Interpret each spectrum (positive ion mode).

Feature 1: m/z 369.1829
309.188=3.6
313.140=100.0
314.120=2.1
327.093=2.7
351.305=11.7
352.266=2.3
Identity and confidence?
Tentative composition C21H25N2O4+. This scan alone may not settle the call. Confidence 0.50. Observed at 11.9 min.

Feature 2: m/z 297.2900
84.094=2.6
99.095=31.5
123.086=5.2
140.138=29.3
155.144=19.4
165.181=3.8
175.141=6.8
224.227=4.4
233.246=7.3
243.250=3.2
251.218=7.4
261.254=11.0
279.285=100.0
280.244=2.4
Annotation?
Ion formula C18H37N2O+; adduct and structure open. This scan alone may not settle the call. Some main peaks are unassigned, so the spectrum may be mixed. Observed at 11.3 min.

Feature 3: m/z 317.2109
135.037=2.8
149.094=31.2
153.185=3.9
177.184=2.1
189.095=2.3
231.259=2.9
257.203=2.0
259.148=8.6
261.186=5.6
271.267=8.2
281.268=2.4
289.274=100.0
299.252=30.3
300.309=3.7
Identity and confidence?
Ion formula C20H29O3+; adduct and structure open. This scan alone may not settle the call. Some main peaks are unassigned, so the spectrum may be mixed. Observed at 12.7 min.

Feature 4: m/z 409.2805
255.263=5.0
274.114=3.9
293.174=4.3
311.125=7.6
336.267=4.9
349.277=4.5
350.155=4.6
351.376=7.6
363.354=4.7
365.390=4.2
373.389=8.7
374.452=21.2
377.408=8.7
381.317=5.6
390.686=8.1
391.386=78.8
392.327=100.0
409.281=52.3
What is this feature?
Tentative composition C21H37N4O4+. This ion alone may not settle the call. Some main peaks are unassigned, so the spectrum may be mixed. Observed at 11.7 min.

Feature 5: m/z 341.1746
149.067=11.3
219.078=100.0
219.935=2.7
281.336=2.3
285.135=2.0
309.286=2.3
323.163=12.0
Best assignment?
Neutral losses: H2O to 323.163. Ion formula C21H25O4+; adduct and structure open. This scan alone may not settle the call. Some main peaks are unassigned, so the spectrum may be mixed. Observed at 12.2 min.

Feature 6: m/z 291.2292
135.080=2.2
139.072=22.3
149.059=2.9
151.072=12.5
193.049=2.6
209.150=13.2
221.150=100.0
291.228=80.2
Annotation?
Ion C17H32NaO2+, likely [M+Na]+ of C17H32O2; structure open. This ion alone may not settle the call. Confidence 0.74. Observed at 12.5 min.

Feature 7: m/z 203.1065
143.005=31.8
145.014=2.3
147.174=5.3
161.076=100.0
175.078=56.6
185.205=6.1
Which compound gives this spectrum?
Ion formula C13H15O2+; adduct and structure open. This scan alone may not settle the call. Some main peaks are unassigned, so the spectrum may be mixed. Observed at 12.7 min.

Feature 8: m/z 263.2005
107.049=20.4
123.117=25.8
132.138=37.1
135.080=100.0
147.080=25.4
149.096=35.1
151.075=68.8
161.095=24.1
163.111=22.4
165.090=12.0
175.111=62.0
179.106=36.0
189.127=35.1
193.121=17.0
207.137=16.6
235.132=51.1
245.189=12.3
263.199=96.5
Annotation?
Neutral losses: H2O to 245.189, C4H8 to 207.137. Tentative composition C17H27O2+. Confidence 0.89. Observed at 12.3 min.

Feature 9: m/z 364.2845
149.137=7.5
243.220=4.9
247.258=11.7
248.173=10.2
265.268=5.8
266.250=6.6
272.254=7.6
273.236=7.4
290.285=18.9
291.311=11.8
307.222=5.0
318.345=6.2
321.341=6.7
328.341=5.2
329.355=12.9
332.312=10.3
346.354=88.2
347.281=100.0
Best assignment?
Neutral losses: C2H2O3 to 290.285. Ion formula C22H38NO3+; adduct and structure open. Observed at 12.7 min.

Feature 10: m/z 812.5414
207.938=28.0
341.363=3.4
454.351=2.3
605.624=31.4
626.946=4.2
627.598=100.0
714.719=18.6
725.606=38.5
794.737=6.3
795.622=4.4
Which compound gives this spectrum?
Tentative composition C44H79NO10P+. Some main peaks are unassigned, so the spectrum may be mixed. Observed at 12.2 min.

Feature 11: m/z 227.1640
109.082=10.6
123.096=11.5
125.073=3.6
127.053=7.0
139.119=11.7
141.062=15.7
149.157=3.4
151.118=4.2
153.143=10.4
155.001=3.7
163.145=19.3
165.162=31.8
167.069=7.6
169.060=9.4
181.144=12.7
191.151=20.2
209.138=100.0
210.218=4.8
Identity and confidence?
Ion formula C13H23O3+; adduct and structure open. This scan alone may not settle the call. Some main peaks are unassigned, so the spectrum may be mixed. Observed at 11.3 min.

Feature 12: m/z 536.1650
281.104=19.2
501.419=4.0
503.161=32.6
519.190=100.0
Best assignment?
Likely siloxane background ion. This scan alone may not settle the call. Confidence 0.93. Observed at 12.6 min.

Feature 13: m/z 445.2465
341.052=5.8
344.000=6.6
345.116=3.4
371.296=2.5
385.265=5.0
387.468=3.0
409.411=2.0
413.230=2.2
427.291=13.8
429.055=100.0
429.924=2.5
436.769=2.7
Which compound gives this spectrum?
Likely siloxane background ion. This scan alone may not settle the call. Confidence 0.93. Observed at 11.4 min.

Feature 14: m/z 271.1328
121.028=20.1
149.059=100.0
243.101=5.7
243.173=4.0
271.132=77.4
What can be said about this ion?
Tentatively bis(4-ethoxyphenyl)methanone, CCOc1ccc(C(=O)c2ccc(OCC)cc2)cc1 or a related isomer (C17H18O3, [M+H]+). Class: Benzene and substituted derivatives. Confidence 0.52. Observed at 12.1 min.
Ranked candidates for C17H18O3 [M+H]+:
  bis(4-ethoxyphenyl)methanone, CCOc1ccc(C(=O)c2ccc(OCC)cc2)cc1 (0.44)
  bis(3-ethyl-4-hydroxyphenyl)methanone, CCc1cc(C(=O)c2ccc(O)c(CC)c2)ccc1O (0.03)
  other (0.53)

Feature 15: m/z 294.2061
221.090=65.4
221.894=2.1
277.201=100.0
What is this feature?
Ion formula C17H28NO3+; adduct and structure open. This scan alone may not settle the call. Some main peaks are unassigned, so the spectrum may be mixed. Observed at 12.5 min.

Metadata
Species: Homo sapiens
Acquired on: LTQ Orbitrap Velos
This injection: treatment: icMERS-CoV infection; material: primary lung fibroblasts; method: lipidomics LC-MS/MS, HSST3 column, positive mode; time: 12 h
Title: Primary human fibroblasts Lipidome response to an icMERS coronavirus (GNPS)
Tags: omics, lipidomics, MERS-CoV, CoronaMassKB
